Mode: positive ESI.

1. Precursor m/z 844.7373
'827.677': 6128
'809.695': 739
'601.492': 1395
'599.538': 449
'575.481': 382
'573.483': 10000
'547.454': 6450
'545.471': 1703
Ion formula C53H98NO6+; adduct and structure open. Eluted at 26.6 min.

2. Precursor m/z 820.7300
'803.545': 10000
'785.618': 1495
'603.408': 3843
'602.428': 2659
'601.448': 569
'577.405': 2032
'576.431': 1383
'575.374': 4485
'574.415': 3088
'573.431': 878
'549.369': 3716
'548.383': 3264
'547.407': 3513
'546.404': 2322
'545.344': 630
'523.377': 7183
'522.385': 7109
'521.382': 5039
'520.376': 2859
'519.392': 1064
Ion formula probably C51H96NO6+. What was isolated is the M+2 isotope of that ion. Eluted at 26.6 min.

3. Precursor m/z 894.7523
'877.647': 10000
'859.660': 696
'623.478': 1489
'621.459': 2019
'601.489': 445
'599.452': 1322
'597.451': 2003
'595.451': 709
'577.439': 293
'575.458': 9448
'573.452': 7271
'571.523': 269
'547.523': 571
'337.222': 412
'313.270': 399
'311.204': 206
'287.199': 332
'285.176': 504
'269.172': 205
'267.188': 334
Ion formula probably C57H100NO6+. Eluted at 26.6 min.

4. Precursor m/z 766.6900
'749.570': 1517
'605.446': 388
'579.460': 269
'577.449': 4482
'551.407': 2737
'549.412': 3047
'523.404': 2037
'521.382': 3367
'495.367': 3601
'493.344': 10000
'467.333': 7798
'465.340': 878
Ion formula probably C47H92NO6+. This scan alone may not settle the call. Some main peaks are unassigned, so the spectrum may be mixed. Eluted at 26.6 min.

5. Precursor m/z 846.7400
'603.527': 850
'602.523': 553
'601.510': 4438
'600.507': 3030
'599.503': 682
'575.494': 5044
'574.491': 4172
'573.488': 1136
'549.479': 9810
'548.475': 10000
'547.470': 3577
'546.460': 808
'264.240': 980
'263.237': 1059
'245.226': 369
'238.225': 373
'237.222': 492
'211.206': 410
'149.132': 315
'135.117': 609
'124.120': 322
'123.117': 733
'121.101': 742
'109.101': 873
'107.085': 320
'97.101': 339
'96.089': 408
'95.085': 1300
Ion formula probably C53H98NO6+. What was isolated is the M+2 isotope of that ion. Eluted at 26.6 min.

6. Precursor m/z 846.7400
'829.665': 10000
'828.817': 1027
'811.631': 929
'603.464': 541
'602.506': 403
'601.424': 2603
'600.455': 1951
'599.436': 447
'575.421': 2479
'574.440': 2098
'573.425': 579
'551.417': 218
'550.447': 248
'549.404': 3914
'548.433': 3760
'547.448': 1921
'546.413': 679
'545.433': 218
Ion formula probably C53H98NO6+. What was isolated is the M+2 isotope of that ion. Eluted at 26.6 min.

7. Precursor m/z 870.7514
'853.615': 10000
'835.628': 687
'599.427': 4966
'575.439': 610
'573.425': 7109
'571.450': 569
Ion formula probably C55H100NO6+. Some main peaks are unassigned, so the spectrum may be mixed. Eluted at 26.7 min.

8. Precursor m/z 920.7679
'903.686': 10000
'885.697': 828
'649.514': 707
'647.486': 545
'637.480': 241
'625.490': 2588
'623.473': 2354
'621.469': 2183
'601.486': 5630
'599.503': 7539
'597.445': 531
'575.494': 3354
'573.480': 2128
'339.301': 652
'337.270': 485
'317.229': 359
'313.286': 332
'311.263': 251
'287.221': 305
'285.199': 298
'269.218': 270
Ion formula probably C59H102NO6+. Eluted at 26.8 min.

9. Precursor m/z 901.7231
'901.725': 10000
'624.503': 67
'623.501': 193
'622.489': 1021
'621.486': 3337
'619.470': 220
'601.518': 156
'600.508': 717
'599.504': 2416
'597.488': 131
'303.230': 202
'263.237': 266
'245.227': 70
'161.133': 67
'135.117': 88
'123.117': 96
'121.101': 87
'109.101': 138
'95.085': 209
Ion formula probably C57H98NaO6+. Eluted at 26.8 min.
Fragment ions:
m/z 95.085 C7H11+
m/z 109.101 C8H13+
m/z 263.237 C18H31O+
m/z 303.230 C18H32NaO2+
m/z 599.504 C39H67O4+
m/z 901.725 precursor

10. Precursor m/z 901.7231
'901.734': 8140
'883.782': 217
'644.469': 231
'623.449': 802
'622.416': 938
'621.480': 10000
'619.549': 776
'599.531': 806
Ion formula C57H98NaO6+; adduct and structure open. This scan alone may not settle the call. Eluted at 26.8 min.

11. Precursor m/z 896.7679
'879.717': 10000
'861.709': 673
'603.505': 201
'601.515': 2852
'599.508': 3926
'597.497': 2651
Ion formula C57H102NO6+; adduct and structure open. Some main peaks are unassigned, so the spectrum may be mixed. Eluted at 26.9 min.

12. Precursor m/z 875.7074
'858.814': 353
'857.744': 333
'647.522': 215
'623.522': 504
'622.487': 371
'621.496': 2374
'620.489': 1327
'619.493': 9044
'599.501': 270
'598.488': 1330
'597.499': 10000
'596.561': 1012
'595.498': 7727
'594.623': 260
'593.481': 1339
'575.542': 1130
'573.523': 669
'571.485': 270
Ion formula probably C55H96NaO6+. Eluted at 26.9 min.
Fragment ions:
m/z 575.542 C38H71O3+
m/z 597.499 C41H66NaO+

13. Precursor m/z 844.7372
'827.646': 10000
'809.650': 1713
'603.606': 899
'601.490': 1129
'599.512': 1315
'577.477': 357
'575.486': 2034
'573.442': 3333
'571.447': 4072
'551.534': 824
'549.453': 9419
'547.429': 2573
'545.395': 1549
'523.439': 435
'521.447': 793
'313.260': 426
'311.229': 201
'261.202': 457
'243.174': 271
Ion formula C53H98NO6+; adduct and structure open. This scan alone may not settle the call. Some main peaks are unassigned, so the spectrum may be mixed. Eluted at 26.9 min.

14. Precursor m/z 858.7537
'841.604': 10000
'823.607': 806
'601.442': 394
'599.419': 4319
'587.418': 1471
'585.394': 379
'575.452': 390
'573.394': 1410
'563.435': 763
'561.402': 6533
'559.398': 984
Ion formula probably C54H100NO6+. This scan alone may not settle the call. Some main peaks are unassigned, so the spectrum may be mixed. Eluted at 26.9 min.

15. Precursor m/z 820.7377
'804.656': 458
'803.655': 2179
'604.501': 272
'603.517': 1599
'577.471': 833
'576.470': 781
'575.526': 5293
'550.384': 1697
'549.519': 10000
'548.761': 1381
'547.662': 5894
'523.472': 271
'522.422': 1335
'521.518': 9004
Ion formula C51H98NO6+; adduct and structure open. This scan alone may not settle the call. Eluted at 27.0 min.

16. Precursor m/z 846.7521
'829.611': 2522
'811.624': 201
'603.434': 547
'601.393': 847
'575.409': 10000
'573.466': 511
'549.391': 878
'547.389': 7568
Ion formula probably C53H100NO6+. This scan alone may not settle the call. Some main peaks are unassigned, so the spectrum may be mixed. Eluted at 27.1 min.

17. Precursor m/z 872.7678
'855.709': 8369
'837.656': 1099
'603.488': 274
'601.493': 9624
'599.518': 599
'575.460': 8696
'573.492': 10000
Ion formula probably C55H102NO6+. Some main peaks are unassigned, so the spectrum may be mixed. Eluted at 27.1 min.

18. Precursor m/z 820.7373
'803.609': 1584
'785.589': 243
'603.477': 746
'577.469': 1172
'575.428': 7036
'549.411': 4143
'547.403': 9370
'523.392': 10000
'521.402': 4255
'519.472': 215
Ion formula C51H98NO6+; adduct and structure open. This scan alone may not settle the call. Some main peaks are unassigned, so the spectrum may be mixed. Eluted at 27.2 min.

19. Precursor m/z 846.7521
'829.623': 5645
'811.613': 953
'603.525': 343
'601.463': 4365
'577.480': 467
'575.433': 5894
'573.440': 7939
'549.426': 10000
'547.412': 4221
Ion formula C53H100NO6+; adduct and structure open. This scan alone may not settle the call. Some main peaks are unassigned, so the spectrum may be mixed. Eluted at 27.2 min.

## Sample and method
MS platform: LTQ Velos ETD
Preparation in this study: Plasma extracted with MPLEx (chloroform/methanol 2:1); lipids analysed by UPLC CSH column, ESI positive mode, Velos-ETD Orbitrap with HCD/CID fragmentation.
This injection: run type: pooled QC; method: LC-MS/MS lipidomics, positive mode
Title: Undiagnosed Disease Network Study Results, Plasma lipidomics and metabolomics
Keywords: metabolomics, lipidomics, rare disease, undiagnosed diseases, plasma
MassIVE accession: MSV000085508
